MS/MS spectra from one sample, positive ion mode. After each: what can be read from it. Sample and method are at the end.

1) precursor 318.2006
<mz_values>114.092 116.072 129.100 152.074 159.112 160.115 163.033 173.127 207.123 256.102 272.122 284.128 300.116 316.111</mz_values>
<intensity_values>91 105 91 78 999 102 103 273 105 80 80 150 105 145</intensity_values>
<ann>"C6H12NO+" "" "" "" "C7H15N2O2+" "" "" "C8H17N2O2+" "C9H19O5+" "" "" "" "" ""</ann>
Assignment: Ion formula probably C14H28N3O5+. A better scan would help confirm this. Elutes at 2.5 min.

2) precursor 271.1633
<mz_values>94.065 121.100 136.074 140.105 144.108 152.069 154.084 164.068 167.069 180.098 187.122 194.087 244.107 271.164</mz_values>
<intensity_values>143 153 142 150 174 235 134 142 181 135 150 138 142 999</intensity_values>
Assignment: Ion formula probably C13H23N2O4+. A better scan would help confirm this. Much of the strong signal is not assigned to this ion. Elutes at 2.6 min.

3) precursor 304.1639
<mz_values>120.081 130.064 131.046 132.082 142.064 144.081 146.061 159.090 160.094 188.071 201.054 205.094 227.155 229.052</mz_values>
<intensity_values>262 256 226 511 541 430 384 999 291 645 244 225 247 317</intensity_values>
<ann>"C8H10N+" "C9H8N+" "" "C9H10N+" "C10H8N+" "C10H10N+" "C9H8NO+" "" "" "C11H10NO2+" "C12H9O3+" "" "C15H19N2+ loss of CH3NO3" ""</ann>
Assignment: [M+H]+ of C16H21N3O3; a weak lead is Val-trp, CC(C)C(N)C(=O)NC(Cc1c[nH]c2ccccc12)C(=O)O or something close to it. Elutes at 2.9 min.
Possible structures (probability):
  Val-trp, CC(C)C(N)C(=O)NC(Cc1c[nH]c2ccccc12)C(=O)O as [M+H]+ 0.21
  2-(2-aminopentanoylamino)-3-(1H-indol-3-yl)propanoic acid, CCCC(N)C(=O)NC(Cc1c[nH]c2ccccc12)C(=O)O as [M+H]+ 0.09
  tryptophylvaline, CC(C)C(NC(=O)C(N)Cc1c[nH]c2ccccc12)C(=O)O as [M+H]+ 0.06
  CC(=O)C=C(C)NC(Cc1c[nH]c2ccccc12)C(=O)O as [M+NH4]+ 0.04
  something else 0.60

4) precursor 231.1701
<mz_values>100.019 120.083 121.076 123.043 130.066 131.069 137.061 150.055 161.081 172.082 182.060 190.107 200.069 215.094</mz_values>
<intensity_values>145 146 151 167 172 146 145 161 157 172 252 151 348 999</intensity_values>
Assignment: Ion formula probably C11H23N2O3+. A better scan would help confirm this. Much of the strong signal is not assigned to this ion. Elutes at 0.7 min.

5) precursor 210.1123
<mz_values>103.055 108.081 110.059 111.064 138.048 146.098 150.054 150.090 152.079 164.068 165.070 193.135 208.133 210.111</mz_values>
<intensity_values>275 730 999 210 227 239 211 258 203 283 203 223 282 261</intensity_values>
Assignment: Ion formula probably C11H16NO3+. A better scan would help confirm this. Much of the strong signal is not assigned to this ion. Elutes at 0.6 min.

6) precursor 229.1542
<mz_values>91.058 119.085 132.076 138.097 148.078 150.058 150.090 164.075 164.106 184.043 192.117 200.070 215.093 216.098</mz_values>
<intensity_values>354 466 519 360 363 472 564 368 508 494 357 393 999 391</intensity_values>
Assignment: Unknown. Elutes at 0.7 min.

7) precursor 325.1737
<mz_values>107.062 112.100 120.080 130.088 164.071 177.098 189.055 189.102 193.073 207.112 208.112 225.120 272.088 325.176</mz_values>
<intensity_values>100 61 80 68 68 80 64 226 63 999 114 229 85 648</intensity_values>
<ann>"" "" "C8H10N+" "" "C9H10NO2+" "" "" "C11H13N2O+" "" "C11H15N2O2+" "C15H14N+" "" "" "C16H25N2O5+ precursor"</ann>
Assignment: Ion formula probably C16H25N2O5+. A better scan would help confirm this. Elutes at 2.5 min.

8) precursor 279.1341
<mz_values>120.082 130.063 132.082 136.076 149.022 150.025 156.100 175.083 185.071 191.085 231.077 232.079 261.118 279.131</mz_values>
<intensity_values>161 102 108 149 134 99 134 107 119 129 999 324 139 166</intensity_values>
<ann>"C8H10N+" "" "" "C8H10NO+" "C8H5O3+" "" "" "" "C11H9N2O+ loss of C3H10O3" "" "C12H11N2O3+ loss of C2H8O" "" "" "C14H19N2O4+ precursor"</ann>
Assignment: C14H19N2O4+; most likely C14H18N2O4 as [M+H]+. No structure assigned. A better scan would help confirm this. Elutes at 0.9 min.

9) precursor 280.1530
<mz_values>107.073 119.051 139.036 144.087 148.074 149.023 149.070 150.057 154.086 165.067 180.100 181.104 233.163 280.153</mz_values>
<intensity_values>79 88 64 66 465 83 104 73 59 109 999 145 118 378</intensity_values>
<ann>"" "" "" "" "" "C8H5O3+" "" "" "C8H12NO2+" "" "C10H14NO2+" "" "" "C15H22NO4+ precursor"</ann>
Assignment: Ion formula probably C15H22NO4+. Elutes at 2.8 min.

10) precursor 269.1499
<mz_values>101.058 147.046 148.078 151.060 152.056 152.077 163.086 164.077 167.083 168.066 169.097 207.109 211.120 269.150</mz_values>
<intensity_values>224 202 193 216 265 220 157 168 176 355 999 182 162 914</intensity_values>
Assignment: Ion formula probably C13H21N2O4+. This ion alone may not settle the call. Elutes at 0.6 min.

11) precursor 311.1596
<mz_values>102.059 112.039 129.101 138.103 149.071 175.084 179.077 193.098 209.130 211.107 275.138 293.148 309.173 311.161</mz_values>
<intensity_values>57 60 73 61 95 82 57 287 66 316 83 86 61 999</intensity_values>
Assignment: Neutral losses: H2O to 293.148, 2 H2O to 275.138. Ranked ion formulas (unconfirmed): C15H23N2O5+ (score 0.82, explains 70%). If right, neutral C15H22N2O5, [M+H]+. Assuming C15H23N2O5+: fragments: 293.148 C15H21N2O4+, 275.138 C15H19N2O3+, 211.107 C10H15N2O3+, 193.098 C10H13N2O2+, 149.071 C8H9N2O+, 112.039 C5H6NO2+. Elutes at 3.0 min.

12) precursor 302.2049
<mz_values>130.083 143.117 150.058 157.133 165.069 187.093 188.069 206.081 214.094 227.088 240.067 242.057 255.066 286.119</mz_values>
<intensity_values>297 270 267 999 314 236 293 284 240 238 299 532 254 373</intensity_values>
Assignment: Ion formula probably C14H28N3O4+. A better scan would help confirm this. Much of the strong signal is not assigned to this ion. Elutes at 2.7 min.

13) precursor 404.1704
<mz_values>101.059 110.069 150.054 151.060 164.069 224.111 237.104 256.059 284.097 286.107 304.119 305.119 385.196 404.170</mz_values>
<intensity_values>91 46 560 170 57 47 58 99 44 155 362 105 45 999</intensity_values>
<ann>"C5H9O2+" "" "C8H8NO2+" "" "C9H10NO2+" "" "" "C14H10NO4+" "" "C16H16NO4+" "C16H18NO5+" "C20H17O3+ loss of CH9NO4" "" "C21H26NO7+ precursor"</ann>
Assignment: Ion formula probably C21H26NO7+. A better scan would help confirm this. Elutes at 1.8 min.

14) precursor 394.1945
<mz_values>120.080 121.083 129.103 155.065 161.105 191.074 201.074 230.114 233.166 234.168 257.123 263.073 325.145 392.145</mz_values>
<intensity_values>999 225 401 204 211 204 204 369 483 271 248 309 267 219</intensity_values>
<ann>"C8H10N+" "" "C6H13N2O+" "C3H11N2O5+" "" "C14H9N+•" "" "C9H16N3O4+" "C14H21N2O+" "" "" "" "" ""</ann>
Assignment: Ion formula probably C19H28N3O6+. A better scan would help confirm this. Elutes at 2.7 min.

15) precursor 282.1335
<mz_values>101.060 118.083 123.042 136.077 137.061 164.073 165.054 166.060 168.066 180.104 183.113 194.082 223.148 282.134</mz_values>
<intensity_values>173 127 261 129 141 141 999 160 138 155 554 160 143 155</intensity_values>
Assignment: C14H20NO5+; most likely C14H19NO5 as [M+H]+. No structure assigned. Elutes at 1.4 min.

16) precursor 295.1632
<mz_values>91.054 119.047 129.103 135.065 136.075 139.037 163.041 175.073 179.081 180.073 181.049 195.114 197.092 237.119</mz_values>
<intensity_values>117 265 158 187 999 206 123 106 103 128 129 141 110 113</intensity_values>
<ann>"C7H7+" "" "" "C5H11O4+" "C8H10NO+" "" "" "" "C9H11N2O2+" "" "C9H9O4+" "" "C9H13N2O3+ loss of C6H10O" ""</ann>
Assignment: C15H23N2O4+; most likely C15H22N2O4 as [M+H]+. No structure assigned. Class: Carboxylic acids and derivatives. A better scan would help confirm this. Elutes at 2.3 min.

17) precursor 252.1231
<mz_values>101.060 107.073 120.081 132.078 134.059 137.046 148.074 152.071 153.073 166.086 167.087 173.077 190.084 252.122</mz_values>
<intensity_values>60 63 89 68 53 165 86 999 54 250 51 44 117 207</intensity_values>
<ann>"C5H9O2+" "" "C8H10N+" "" "C8H8NO+" "C7H7NO2+•" "" "C8H10NO2+" "" "C9H12NO2+ loss of C4H6O2" "" "" "" "C13H18NO4+ precursor"</ann>
Assignment: C13H18NO4+; most likely C13H17NO4 as [M+H]+. No structure assigned. Elutes at 0.6 min.

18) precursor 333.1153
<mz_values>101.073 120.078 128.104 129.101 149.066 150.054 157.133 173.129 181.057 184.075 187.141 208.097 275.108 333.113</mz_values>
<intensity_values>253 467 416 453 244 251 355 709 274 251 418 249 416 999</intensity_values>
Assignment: Unassigned. Elutes at 2.4 min.

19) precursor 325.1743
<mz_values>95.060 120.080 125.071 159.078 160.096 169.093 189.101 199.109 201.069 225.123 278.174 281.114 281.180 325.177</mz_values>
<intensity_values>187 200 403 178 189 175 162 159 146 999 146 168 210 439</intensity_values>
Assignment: Low-mass fragments fit 120.080 C8H10N+, 95.060 C5H7N2+. Elutes at 1.5 min.

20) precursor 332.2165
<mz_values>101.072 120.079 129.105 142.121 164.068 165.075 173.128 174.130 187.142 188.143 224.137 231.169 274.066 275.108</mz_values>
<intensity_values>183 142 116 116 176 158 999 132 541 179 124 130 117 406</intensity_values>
<ann>"" "C8H10N+" "" "C8H16NO+" "" "C6H13O5+" "C8H17N2O2+" "" "C9H19N2O2+" "" "" "C11H23N2O3+" "" ""</ann>
Assignment: C15H30N3O5+; most likely C15H29N3O5 as [M+H]+. No structure assigned. A better scan would help confirm this. Elutes at 2.5 min.

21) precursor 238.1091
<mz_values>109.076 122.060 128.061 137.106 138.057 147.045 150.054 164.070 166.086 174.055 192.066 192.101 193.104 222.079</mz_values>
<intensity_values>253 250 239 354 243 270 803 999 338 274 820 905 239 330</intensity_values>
<ann>"" "C7H8NO+" "C10H8+•" "" "" "C9H7O2+ loss of C3H9NO2" "C8H8NO2+ loss of C4H8O2" "C9H10NO2+ loss of C3H6O2" "C9H12NO2+ loss of C3H4O2" "C10H8NO2+ loss of C2H8O2" "C10H10NO3+ loss of C2H6O" "C11H14NO2+ loss of CH2O2" "" ""</ann>
Assignment: Ion formula probably C12H16NO4+. A better scan would help confirm this. Elutes at 0.8 min.

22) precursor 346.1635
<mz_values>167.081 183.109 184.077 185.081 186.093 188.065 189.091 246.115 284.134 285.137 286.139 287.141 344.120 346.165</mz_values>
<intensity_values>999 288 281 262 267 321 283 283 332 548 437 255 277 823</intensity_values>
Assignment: Ion formula probably C19H24NO5+. A better scan would help confirm this. Much of the strong signal is not assigned to this ion. Elutes at 1.0 min.

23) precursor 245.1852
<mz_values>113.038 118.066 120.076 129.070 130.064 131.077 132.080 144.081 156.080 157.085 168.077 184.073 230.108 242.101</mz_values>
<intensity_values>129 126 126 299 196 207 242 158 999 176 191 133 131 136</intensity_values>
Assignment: Unassigned. Elutes at 1.8 min.

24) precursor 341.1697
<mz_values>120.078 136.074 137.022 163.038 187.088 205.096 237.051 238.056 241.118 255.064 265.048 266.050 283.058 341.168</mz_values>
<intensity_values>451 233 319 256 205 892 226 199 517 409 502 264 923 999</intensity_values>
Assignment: Ion formula probably C16H25N2O6+. A better scan would help confirm this. Elutes at 2.9 min.

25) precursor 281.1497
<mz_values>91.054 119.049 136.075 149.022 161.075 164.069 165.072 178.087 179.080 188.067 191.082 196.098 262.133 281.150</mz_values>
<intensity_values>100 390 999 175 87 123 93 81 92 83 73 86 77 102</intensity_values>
<ann>"C7H7+" "C8H7O+" "C8H10NO+" "C8H5O3+" "" "" "" "C10H12NO2+" "C9H11N2O2+" "" "C10H11N2O2+ loss of C4H10O2" "" "" "C14H21N2O4+ precursor"</ann>
Assignment: C14H21N2O4+; most likely C14H20N2O4 as [M+H]+. No structure assigned. A better scan would help confirm this. Elutes at 0.7 min.

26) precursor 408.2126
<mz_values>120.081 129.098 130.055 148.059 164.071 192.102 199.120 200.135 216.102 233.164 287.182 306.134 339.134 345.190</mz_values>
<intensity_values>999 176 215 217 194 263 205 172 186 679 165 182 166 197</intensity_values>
<ann>"C8H10N+" "" "" "C5H10NO4+" "C9H10NO2+" "C11H14NO2+" "" "" "C13H14NO2+" "C14H21N2O+" "" "C16H20NO5+" "" "C15H27N3O6+•"</ann>
Assignment: Ion formula probably C20H30N3O6+. Elutes at 2.8 min.
Possible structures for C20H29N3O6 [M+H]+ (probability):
  Phe-Leu-Glu, CC(C)CC(NC(=O)C(N)Cc1ccccc1)C(=O)NC(CCC(=O)O)C(=O)O 0.22
  Phe-Ile-Glu, CCC(C)C(NC(=O)C(N)Cc1ccccc1)C(=O)NC(CCC(=O)O)C(=O)O 0.08
  Phe-Glu-Leu, CC(C)CC(NC(=O)C(CCC(=O)O)NC(=O)C(N)Cc1ccccc1)C(=O)O 0.04
  something else 0.66

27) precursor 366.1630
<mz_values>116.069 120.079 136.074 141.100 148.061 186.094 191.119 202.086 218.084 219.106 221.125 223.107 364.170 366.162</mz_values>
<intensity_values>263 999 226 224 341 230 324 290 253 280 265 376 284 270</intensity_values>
<ann>"C5H10NO2+" "" "C8H10NO+" "" "C5H10NO4+" "" "C11H15N2O+" "C12H12NO2+" "C15H10N2+•" "" "" "C11H15N2O3+" "" "C17H24N3O6+ precursor"</ann>
Assignment: Ion formula probably C17H24N3O6+. This spectrum alone may not be enough to confirm it. Elutes at 1.0 min.
Possible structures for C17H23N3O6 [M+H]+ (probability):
  CC(N)C(=O)NC(CCC(=O)NC(Cc1ccccc1)C(=O)O)C(=O)O (in silico) 0.12
  something else 0.88

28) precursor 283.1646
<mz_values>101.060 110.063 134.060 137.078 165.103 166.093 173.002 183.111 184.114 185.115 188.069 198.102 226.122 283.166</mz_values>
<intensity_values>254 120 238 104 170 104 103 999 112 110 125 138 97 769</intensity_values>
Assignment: Low-mass fragments fit 101.060 C5H9O2+. Ranked ion formulas (unconfirmed): C14H23N2O4+ (score 0.22, explains 45%). Elutes at 1.1 min.

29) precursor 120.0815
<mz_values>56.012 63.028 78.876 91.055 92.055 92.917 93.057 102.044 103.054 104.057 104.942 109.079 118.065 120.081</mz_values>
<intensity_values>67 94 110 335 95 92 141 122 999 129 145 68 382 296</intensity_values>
<ann>"" "" "" "C7H7+ loss of CH3N" "" "" "C6H7N+•" "" "C8H7+ loss of NH3" "" "" "" "" "C8H10N+ precursor"</ann>
Assignment: Ion formula probably C8H10N+. A better scan would help confirm this. Elutes at 0.5 min.

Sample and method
Source: Homo sapiens
MS platform: maXis
Study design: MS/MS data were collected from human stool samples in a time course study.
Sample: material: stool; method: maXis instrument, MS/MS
Data set: Human Stool Study from Human Stool
